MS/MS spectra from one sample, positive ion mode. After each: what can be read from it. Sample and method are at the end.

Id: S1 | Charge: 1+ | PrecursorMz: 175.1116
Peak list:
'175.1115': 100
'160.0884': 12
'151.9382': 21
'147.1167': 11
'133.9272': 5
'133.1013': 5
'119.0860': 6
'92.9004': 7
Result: The ion is C12H15O+. Possibly formed in the source. Observed at 7.3 min.
Fragment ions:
- 119.0860 C9H11+ (loss of C3H4O)
- 133.1013 C10H13+ (loss of C2H2O)
- 147.1167 C11H15+ (loss of CO)
- 160.0884 C11H12O+•
- 175.1115 precursor

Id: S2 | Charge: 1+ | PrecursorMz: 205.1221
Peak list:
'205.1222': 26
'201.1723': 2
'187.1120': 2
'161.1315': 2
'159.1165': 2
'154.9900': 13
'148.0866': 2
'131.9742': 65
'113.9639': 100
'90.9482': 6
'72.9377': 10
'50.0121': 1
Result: Likely inorganic or metal-containing ion. Observed at 7.4 min.

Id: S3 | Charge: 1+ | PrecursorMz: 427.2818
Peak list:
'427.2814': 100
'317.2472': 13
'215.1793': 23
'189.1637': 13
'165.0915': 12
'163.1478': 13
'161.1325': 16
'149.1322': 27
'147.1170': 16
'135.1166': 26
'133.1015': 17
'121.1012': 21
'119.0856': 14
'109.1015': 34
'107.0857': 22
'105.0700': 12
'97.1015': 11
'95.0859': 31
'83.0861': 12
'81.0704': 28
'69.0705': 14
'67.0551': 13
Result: [M+Na]+ of C25H40O4; a weak lead is 11'-Carboxy-gamma-chromanol, Cc1c(O)cc2c(c1C)OC(C)(CCCC(C)CCCC(C)CCC(=O)O)CC2 or something close to it. This ion alone may not settle the call. Observed at 7.4 min.
Fragment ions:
- 67.0551 C5H7+
- 69.0705 C5H9+
- 81.0704 C6H9+
- 83.0861 C6H11+
- 95.0859 C7H11+
- 97.1015 C7H13+
- 105.0700 C8H9+
- 107.0857 C8H11+
- 109.1015 C8H13+
- 119.0856 C9H11+
- 121.1012 C9H13+
- 133.1015 C10H13+
- 135.1166 C10H15+
- 147.1170 C11H15+
- 149.1322 C11H17+
- 161.1325 C12H17+
- 163.1478 C12H19+
- 165.0915 C10H13O2+
- 189.1637 C14H21+
- 215.1793 C16H23+
- 317.2472 C21H33O2+
- 427.2814 precursor

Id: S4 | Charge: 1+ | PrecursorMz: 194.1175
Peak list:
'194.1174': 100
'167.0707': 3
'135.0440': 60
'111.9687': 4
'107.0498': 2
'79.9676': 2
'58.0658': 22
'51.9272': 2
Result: [M]+ of C11H16NO2; best candidate, uncertain: (4-carboxyphenyl)methyl-trimethylazanium, C[N+](C)(C)Cc1ccc(C(=O)O)cc1. Observed at 7.4 min.
Candidates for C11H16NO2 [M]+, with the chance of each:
- 58% (4-carboxyphenyl)methyl-trimethylazanium, C[N+](C)(C)Cc1ccc(C(=O)O)cc1
- 6% (3-carboxyphenyl)methyl-trimethylazanium, C[N+](C)(C)Cc1cccc(C(=O)O)c1
- 36% something else
Fragment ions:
- 58.0658 C3H8N+
- 135.0440 C8H7O2+ (loss of C3H9N)
- 194.1174 precursor

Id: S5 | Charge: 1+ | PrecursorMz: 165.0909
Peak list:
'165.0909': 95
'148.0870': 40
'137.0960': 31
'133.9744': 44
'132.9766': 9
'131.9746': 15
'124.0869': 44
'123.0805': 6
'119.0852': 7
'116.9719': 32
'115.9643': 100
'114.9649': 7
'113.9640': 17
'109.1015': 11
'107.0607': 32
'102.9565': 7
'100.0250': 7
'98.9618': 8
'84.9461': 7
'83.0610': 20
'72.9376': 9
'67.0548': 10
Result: Ion formula probably C10H13O2+. Observed at 7.5 min.

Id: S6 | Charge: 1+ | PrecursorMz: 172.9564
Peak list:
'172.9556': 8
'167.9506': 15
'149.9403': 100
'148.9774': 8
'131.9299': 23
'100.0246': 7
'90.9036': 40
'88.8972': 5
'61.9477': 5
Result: Likely inorganic or metal-containing ion. Observed at 7.5 min.

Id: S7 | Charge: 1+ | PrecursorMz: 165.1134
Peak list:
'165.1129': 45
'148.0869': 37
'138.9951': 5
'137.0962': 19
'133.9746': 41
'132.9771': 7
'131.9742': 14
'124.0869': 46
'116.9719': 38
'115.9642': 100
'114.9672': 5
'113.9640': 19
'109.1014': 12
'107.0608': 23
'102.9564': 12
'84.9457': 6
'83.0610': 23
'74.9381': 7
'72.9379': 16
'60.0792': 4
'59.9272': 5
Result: Ion formula probably C8H13N4+. Observed at 7.5 min.

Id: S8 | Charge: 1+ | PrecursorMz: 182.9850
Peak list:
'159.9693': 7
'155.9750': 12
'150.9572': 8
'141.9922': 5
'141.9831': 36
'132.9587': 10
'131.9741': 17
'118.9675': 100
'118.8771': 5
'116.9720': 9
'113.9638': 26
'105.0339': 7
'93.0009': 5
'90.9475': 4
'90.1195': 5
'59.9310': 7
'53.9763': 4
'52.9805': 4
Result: Likely inorganic or metal-containing ion. Observed at 7.6 min.

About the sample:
Species: Rattus norvegicus
Acquired on: Q Exactive
Strain: Sprague Dawley
Latitude and longitude as deposited: 42.06 N, 87.67 W
Method: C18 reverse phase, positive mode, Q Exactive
Time: time point 3
Treatment: control diet
Sleep: sleep deprivation
Extract: methanol-water methanol-water (1:1)
Material: feces
Title: ONR Primary - Stool and Plasma
Repository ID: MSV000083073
